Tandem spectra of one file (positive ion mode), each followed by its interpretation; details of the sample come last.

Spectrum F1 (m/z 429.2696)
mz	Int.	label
87.0446	84	C4H7O2+
89.0602	934	C4H9O2+
90.0634	42
103.0757	999	C5H11O2+
104.0790	71
133.0859	492	C6H13O3+
147.1015	252	C7H15O3+
177.1121	93	C8H17O4+
Assignment: Likely nonaethylene glycol monomethyl ether, COCCOCCOCCOCCOCCOCCOCCOCCOCCO (C19H40O10, [M+H]+). Class: Organooxygen compounds. Retention 146 s.
Chance of each structure for C19H40O10 [M+H]+: 76% nonaethylene glycol monomethyl ether, COCCOCCOCCOCCOCCOCCOCCOCCOCCO | 24% something else

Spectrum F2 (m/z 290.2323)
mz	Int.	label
81.0704	88	C6H9+
85.0653	96	C5H9O+
99.0444	206	C5H7O2+
99.0808	89	C6H11O+
107.0858	134	C8H11+
109.0651	112	C7H9O+
109.1014	469	C8H13+
111.0806	103	C7H11O+
123.0441	127	C7H7O2+
123.0805	260	C8H11O+
125.0961	89	C8H13O+
127.0754	99	C7H11O2+
127.1118	550	C8H15O+
133.1011	130	C10H13+
135.0821	120
139.0389	185
145.1010	89	C11H13+
151.1116	227	C10H15O+
153.0909	115	C9H13O2+
163.1117	132
173.1323	95	C13H17+
181.0492	377
191.1428	201	C13H19O+ (C2H13NO3 lost)
209.1532	489	C13H21O2+ (C2H11NO2 lost)
210.1600	87
227.1637	999	C13H23O3+ (C2H9NO lost)
228.1673	186
290.2321	132	C15H32NO4+ (precursor)
Assignment: C15H32NO4+; most likely C15H28O4 as [M+NH4]+. No structure assigned. Retention 151 s.

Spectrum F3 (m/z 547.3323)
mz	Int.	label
87.0445	120	C4H7O2+
89.0602	999	C4H9O2+
90.0635	49
133.0859	572	C6H13O3+
134.0893	42
177.1120	125	C8H17O4+
181.0492	46	C9H9O4+
Assignment: Likely dodecaethylene glycol, OCCOCCOCCOCCOCCOCCOCCOCCOCCOCCOCCOCCO (C24H50O13, [M+H]+). Class: Organooxygen compounds. Retention 147 s.
Chance of each structure for C24H50O13 [M+H]+: 84% dodecaethylene glycol, OCCOCCOCCOCCOCCOCCOCCOCCOCCOCCOCCOCCO | 16% something else

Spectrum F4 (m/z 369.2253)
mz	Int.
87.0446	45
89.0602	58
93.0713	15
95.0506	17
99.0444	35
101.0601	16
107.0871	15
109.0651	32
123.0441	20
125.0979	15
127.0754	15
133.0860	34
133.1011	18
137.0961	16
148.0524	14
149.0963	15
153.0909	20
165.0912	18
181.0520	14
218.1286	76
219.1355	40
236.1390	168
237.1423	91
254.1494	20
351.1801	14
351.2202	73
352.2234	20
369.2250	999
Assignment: By mass alone: 133.1011 C10H13+, 109.0651 C7H9O+, 101.0601 C5H9O2+, 99.0444 C5H7O2+, 89.0602 C4H9O2+, 87.0446 C4H7O2+. Retention 147 s.

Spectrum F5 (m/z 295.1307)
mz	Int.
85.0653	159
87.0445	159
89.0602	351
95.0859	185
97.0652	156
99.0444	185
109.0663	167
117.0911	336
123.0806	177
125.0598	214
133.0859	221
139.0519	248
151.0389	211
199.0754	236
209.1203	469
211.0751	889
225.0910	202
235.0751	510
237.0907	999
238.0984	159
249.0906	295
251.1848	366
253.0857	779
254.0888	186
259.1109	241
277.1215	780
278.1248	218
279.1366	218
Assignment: Ranked ion formulas (unconfirmed): C11H23N2O5S+, score 0.56. If right, neutral C11H22N2O5S, [M+H]+. Under C11H23N2O5S+: peaks explained: 277.1215 C11H21N2O4S+, 259.1109 C11H19N2O3S+, 253.0857 C8H17N2O5S+, 249.0906 C9H17N2O4S+, 237.0907 C8H17N2O4S+, 235.0751 C8H15N2O4S+, 225.0910 C7H17N2O4S+, 211.0751 C6H15N2O4S+, 209.1203 C9H21O3S+, 199.0754 C5H15N2O4S+, 151.0389 C8H7O3+, 133.0859 C6H13O3+, 125.0598 C7H9O2+, 123.0806 C8H11O+, 117.0911 C6H13O2+, 99.0444 C5H7O2+, 97.0652 C6H9O+, 95.0859 C7H11+, 89.0602 C4H9O2+, 87.0445 C4H7O2+, 85.0653 C5H9O+. Mass differences fit H2O to 277.1215, 2 H2O to 259.1109, C2H6O to 249.0906. Retention 148 s.

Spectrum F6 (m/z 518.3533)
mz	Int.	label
87.0446	92	C4H7O2+
89.0602	859	C4H9O2+
103.0757	999	C5H11O2+
104.0790	75
133.0859	785	C6H13O3+
134.0893	56
147.1015	532	C7H15O3+
148.1067	44
177.1120	259	C8H17O4+
181.0494	183	C9H9O4+
217.1546	84
221.1384	55	C10H21O5+
365.0833	50
473.2954	228	C21H45O11+ (C2H7N lost)
474.2991	62
518.3532	484	C23H52NO11+ (precursor)
Assignment: Tentative composition C23H52NO11+. This spectrum alone may not be enough to confirm it. Retention 152 s.

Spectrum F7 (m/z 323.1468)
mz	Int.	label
81.0704	38	C6H9+
83.0496	41	C5H7O+
85.0654	39	C5H9O+
89.0602	59	C4H9O2+
93.0713	39
95.0496	77	C6H7O+
95.0860	51	C7H11+
99.0455	109
107.0858	53	C8H11+
109.0663	84
111.0807	49	C7H11O+
121.0648	40	C8H9O+
123.0821	66
125.0962	58	C8H13O+
127.0755	38	C7H11O2+
133.0862	40	C6H13O3+
135.0806	54	C9H11O+
137.0959	41	C9H13O+
139.0501	50
149.0960	48	C10H13O+
151.0755	46	C9H11O2+
153.0930	53
165.0931	49
181.0494	175	C9H9O4+
305.1412	167
306.1385	46
307.1584	55
323.1467	999	C15H24NaO6+ (precursor)
Assignment: C15H24NaO6+; most likely C15H24O6 as [M+Na]+. No structure assigned. A better scan would help confirm this. Retention 148 s.

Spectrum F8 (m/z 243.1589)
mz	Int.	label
81.0704	255	C6H9+
83.0497	130	C5H7O+
85.0653	244	C5H9O+
93.0704	131	C7H9+
95.0496	135	C6H7O+
95.0859	192	C7H11+
97.1016	157	C7H13+
99.0444	355	C5H7O2+
101.0600	319	C5H9O2+
107.0858	448	C8H11+
109.0650	195	C7H9O+
119.0857	211	C9H11+
123.0805	311	C8H11O+
125.0961	568	C8H13O+
129.0547	189	C6H9O3+
137.0961	160	C9H13O+
143.1066	390	C8H15O2+
147.0803	187	C10H11O+ (C3H12O3 lost)
161.0960	309	C11H13O+ (C2H10O3 lost)
165.0910	208	C10H13O2+ (C3H10O2 lost)
179.1066	411	C11H15O2+ (C2H8O2 lost)
182.1564	183
183.1015	721	C10H15O3+ (C3H8O lost)
189.0908	165
207.1014	999
207.1411	204
208.1048	159
225.1120	165
Assignment: C13H23O4+; most likely C13H22O4 as [M+H]+. No structure assigned. Retention 151 s.

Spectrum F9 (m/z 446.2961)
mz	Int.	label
87.0445	51	C4H7O2+
89.0602	830	C4H9O2+
103.0757	999	C5H11O2+
104.0790	59
133.0859	590	C6H13O3+
134.0892	42
147.1015	402	C7H15O3+
177.1120	171	C8H17O4+
429.2688	176	C19H41O10+ (NH3 lost)
430.2722	53
Assignment: Likely nonaethylene glycol monomethyl ether, COCCOCCOCCOCCOCCOCCOCCOCCOCCO (C19H40O10, [M+NH4]+). Class: Organooxygen compounds. Retention 146 s.
Chance of each structure for C19H40O10 [M+NH4]+: 73% nonaethylene glycol monomethyl ether, COCCOCCOCCOCCOCCOCCOCCOCCOCCO | 27% something else

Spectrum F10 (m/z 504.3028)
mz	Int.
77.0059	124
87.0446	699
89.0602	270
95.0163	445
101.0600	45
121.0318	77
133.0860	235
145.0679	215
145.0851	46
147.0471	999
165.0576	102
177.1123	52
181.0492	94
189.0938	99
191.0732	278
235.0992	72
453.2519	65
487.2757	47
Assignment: By mass alone: 89.0602 C4H9O2+, 87.0446 C4H7O2+. Retention 149 s.

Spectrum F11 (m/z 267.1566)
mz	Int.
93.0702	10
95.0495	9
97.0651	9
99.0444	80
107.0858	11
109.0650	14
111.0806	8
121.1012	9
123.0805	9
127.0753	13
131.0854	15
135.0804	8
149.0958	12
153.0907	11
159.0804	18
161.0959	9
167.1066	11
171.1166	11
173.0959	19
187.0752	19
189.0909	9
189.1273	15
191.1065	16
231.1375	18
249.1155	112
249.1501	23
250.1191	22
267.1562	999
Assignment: Ion formula C13H24NaO4+; adduct and structure open. This ion alone may not settle the call. Retention 153 s.

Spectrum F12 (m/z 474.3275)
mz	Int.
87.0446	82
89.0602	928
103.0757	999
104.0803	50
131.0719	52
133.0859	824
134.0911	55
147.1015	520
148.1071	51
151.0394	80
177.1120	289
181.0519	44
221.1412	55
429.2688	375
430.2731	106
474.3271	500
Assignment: By mass alone: 103.0757 C5H11O2+, 89.0602 C4H9O2+, 87.0446 C4H7O2+. Retention 147 s.

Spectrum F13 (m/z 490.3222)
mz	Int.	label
87.0445	66	C4H7O2+
89.0602	839	C4H9O2+
90.0635	46
103.0757	999	C5H11O2+
104.0790	65
133.0859	598	C6H13O3+
134.0892	49
147.1014	404	C7H15O3+
148.1047	44
177.1120	184	C8H17O4+
473.2950	129	C21H45O11+ (NH3 lost)
474.2984	43
490.3228	40	C21H48NO11+ (precursor)
Assignment: Likely COCCOCCOCCOCCOCCOCCOCCOCCOCCOCCO (C21H44O11, [M+NH4]+). Class: Organooxygen compounds. Retention 152 s.
Chance of each structure for C21H44O11 [M+NH4]+: 75% COCCOCCOCCOCCOCCOCCOCCOCCOCCOCCO | 25% something else

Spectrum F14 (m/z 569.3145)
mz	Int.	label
181.0494	9	C9H9O4+
189.0908	18	C12H13O2+
219.1013	192	C13H15O3+
220.1046	20
249.1117	46	C14H17O4+
569.3138	999	C24H50NaO13+ (precursor)
Assignment: Likely dodecaethylene glycol, OCCOCCOCCOCCOCCOCCOCCOCCOCCOCCOCCOCCO (C24H50O13, [M+Na]+). Class: Organooxygen compounds. This ion alone may not settle the call. Retention 147 s.

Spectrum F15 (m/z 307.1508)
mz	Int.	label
81.0705	41	C6H9+
83.0497	33	C5H7O+
85.0653	34	C5H9O+
89.0602	33	C4H9O2+
93.0704	38	C7H9+
95.0496	43	C6H7O+
95.0870	39
99.0445	82	C5H7O2+
107.0859	45	C8H11+
109.0650	75	C7H9O+
121.1012	31	C9H13+
123.0805	64	C8H11O+
125.0963	49	C8H13O+
127.0754	31	C7H11O2+
135.0804	43	C9H11O+
137.0960	32	C9H13O+
145.1011	37	C11H13+
149.0959	35	C10H13O+
151.0754	33	C9H11O2+
163.1116	41	C11H15O+
167.0681	87	C7H12NaO3+
181.0495	86	C9H9O4+
205.1222	48	C13H17O2+
211.0751	78
249.1101	54	C12H18NaO4+ (C3H6O lost)
289.1465	65
291.1999	41
307.1512	999	C15H24NaO5+ (precursor)
Assignment: C15H24NaO5+; most likely C15H24O5 as [M+Na]+. No structure assigned. Retention 149 s.

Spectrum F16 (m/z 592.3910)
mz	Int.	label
87.0446	154	C4H7O2+
89.0602	999	C4H9O2+
90.0644	49
123.0456	52
131.0702	58	C6H11O3+
133.0859	852	C6H13O3+
134.0893	56
137.0597	207	C8H9O2+
165.0546	177	C9H9O3+
167.0701	66	C9H11O3+
177.1120	270	C8H17O4+
197.0806	459	C10H13O4+
547.3307	141	C24H51O13+ (C2H7N lost)
548.3329	47
592.3898	144	C26H58NO13+ (precursor)
Assignment: Tentative composition C26H58NO13+. Retention 147 s.
Chance of each structure for C26H54O13 [M+NH4]+: 8% CCOCCOCCOCCOCCOCCOCCOCCOCCOCCOCCOCCOCCO | 7% OCCOCCOCCOCCOCCOCCCCOCCOCCOCCOCCOCCOCCO | 85% something else

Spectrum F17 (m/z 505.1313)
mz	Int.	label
77.0058	11
85.0290	11	C4H5O2+
87.0445	30	C4H7O2+
89.0602	92	C4H9O2+
95.0163	41
103.0393	13	C4H7O3+
103.0756	14	C5H11O2+
133.0860	67	C6H13O3+
133.1011	30	C10H13+
134.1044	20
137.0976	15
145.0677	16
147.0470	98
162.0285	45	C7H7NaO3+•
177.1122	20	C8H17O4+
177.1633	12	C13H21+
181.0493	152	C9H9O4+
182.0529	13
189.0937	11
191.0732	22
191.1429	16	C13H19O+
192.1464	12
209.1532	18	C13H21O2+
210.1566	16
220.0344	17	C9H9NaO5+•
265.0717	14	C13H13O6+
365.0835	25	C15H18NaO9+
505.1312	999	C22H26NaO12+ (precursor)
Assignment: [M+Na]+ of C22H26O12; a weak lead is 4-Hydroxy-2-methoxyphenol 1-O-(6-O-syringoyl)glucoside, COc1cc(O)ccc1OC1OC(COC(=O)c2cc(OC)c(O)c(OC)c2)C(O)C(O)C1O or something close to it. Class: Tannins. Retention 152 s.
Chance of each structure for C22H26O12 [M+Na]+: 20% 4-Hydroxy-2-methoxyphenol 1-O-(6-O-syringoyl)glucoside, COc1cc(O)ccc1OC1OC(COC(=O)c2cc(OC)c(O)c(OC)c2)C(O)C(O)C1O | 16% COc1cc(OC2OC(COC(=O)c3cc(OC)c(O)c(OC)c3)C(O)C(O)C2O)ccc1O | 64% something else

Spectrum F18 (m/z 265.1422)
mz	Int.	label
85.0653	152	C5H9O+
93.0702	188	C7H9+
99.0444	378	C5H7O2+
101.0600	123	C5H9O2+
105.0701	97	C8H9+
107.0858	105	C8H11+
109.0650	151	C7H9O+
119.0856	98	C9H11+
121.1012	182	C9H13+
123.0805	120	C8H11O+
127.0753	98	C7H11O2+
131.0854	91	C10H11+
145.1010	101	C11H13+
149.0959	137	C10H13O+
161.0958	89	C11H13O+
167.1064	114	C10H15O2+ (C3H7NaO2 lost)
171.1168	85	C13H15+ (H7NaO4 lost)
187.1115	101	C13H15O+ (H7NaO3 lost)
189.0909	93
189.1271	118	C13H17O+ (H5NaO3 lost)
191.1064	109	C12H15O2+ (CH7NaO2 lost)
205.1218	117	C13H17O2+ (H5NaO2 lost)
207.1012	95
231.1378	111
247.1323	134
249.1155	245
249.1518	105
265.1411	999	C13H22NaO4+ (precursor)
Assignment: Tentative composition C13H22NaO4+. This ion alone may not settle the call. Retention 147 s.

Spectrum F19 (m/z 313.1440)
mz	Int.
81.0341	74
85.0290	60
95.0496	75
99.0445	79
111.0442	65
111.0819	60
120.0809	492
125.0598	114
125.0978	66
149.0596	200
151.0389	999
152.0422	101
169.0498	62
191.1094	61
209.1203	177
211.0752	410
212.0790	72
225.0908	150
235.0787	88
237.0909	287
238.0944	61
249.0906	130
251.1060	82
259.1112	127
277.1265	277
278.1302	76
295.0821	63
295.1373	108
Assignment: By mass alone: 120.0809 C8H10N+, 111.0442 C6H7O2+, 99.0445 C5H7O2+, 95.0496 C6H7O+, 85.0290 C4H5O2+, 81.0341 C5H5O+. Retention 148 s.

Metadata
Species: Homo sapiens
MS platform: Q Exactive
Preparation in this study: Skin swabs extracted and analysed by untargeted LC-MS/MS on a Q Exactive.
Material: skin swab
Title: MS Person Group 2
